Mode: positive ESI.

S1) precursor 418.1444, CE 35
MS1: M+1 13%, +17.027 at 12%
259.0927;6 C10H15N2O6+
241.0817;11 C10H13N2O5+
213.0871;4
175.1189;3
148.0604;45 C5H10NO4+
145.0494;3
130.0500;44 C5H8NO3+
129.1022;12 C6H13N2O+
114.0553;7 C5H8NO2+
102.0553;100 C4H8NO2+
86.0970;4
86.0605;4
85.0290;4 C4H5O2+
84.0814;11 C5H10N+
84.0449;51 C4H6NO+
76.0399;9 C2H6NO2+
72.0814;3
70.0658;16 C4H8N+
Ion C16H24N3O10+, likely [M+H]+ of C16H23N3O10; structure open. RT 616 s.

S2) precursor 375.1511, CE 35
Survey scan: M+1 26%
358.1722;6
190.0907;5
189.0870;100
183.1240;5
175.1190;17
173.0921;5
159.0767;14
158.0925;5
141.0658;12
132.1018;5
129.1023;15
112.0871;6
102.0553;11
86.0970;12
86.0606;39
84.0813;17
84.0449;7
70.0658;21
Small ions: 173.0921 C7H13N2O3+, 159.0767 C6H11N2O3+, 141.0658 C6H9N2O2+, 132.1018 C6H14NO2+, 129.1023 C6H13N2O+, 112.0871 C5H10N3+, 102.0553 C4H8NO2+, 86.0970 C5H12N+, 86.0606 C4H8NO+, 84.0813 C5H10N+, 84.0449 C4H6NO+, 70.0658 C4H8N+. Often a marker: 84.0813 (lysine or pipecolate immonium), 70.0658 (proline immonium); isomers are possible. Candidate ion formulas, none certain: C14H23N4O8+ (score 0.38, explains 93%). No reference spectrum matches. RT 616 s.

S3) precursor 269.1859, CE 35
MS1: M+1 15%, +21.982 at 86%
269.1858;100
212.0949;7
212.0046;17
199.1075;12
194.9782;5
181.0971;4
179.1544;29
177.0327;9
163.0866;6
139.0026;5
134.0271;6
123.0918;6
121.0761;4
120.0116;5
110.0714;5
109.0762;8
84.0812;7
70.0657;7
Small ions: 123.0918 C7H11N2+, 121.0761 C7H9N2+, 109.0762 C6H9N2+, 84.0812 C5H10N+, 70.0657 C4H8N+. Often a marker: 84.0812 (lysine or pipecolate immonium), 70.0657 (proline immonium); isomers are possible. Formula: undetermined. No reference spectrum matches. RT 630 s.

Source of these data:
Source: Bacteroides thetaiotaomicron
Instrument: Thermo Q-Exactive HF
This injection: method: HILIC-HRMS; time: 24 h; material: microbial cells; treatment: 13C-labelled inulin tracer; strain: ATCC 29148; sample source: Bacteroides thetaiotaomicron cells
Dataset: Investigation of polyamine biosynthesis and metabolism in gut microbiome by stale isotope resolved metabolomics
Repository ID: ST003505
